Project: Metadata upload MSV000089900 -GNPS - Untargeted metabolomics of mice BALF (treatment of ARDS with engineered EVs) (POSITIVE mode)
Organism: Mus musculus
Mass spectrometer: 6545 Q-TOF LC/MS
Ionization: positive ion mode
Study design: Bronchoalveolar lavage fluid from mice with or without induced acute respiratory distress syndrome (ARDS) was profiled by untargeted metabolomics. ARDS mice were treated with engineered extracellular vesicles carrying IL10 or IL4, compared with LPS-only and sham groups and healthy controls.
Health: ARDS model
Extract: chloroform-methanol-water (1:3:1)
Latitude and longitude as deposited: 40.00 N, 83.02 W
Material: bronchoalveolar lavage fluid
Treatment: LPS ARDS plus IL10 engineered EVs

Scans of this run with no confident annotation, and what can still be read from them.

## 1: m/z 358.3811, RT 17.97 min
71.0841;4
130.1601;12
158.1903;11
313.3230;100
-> Candidate ion formulas, none certain: C21H48N3O+, score 0.28. Precursor loses C2H7N to 313.3230.

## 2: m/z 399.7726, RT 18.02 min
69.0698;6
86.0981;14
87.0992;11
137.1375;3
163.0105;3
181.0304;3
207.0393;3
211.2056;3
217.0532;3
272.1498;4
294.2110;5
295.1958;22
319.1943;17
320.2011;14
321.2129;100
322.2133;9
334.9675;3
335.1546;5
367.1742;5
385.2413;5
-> Not annotated.

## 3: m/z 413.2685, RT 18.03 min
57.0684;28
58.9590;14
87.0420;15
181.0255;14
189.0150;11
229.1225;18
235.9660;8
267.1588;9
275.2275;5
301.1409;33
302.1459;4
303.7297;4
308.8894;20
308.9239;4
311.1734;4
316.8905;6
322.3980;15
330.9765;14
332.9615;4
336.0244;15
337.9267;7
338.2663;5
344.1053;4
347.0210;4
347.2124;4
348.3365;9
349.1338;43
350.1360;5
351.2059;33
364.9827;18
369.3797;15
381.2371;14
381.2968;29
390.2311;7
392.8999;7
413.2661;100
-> Tentative composition C24H38NaO4+.
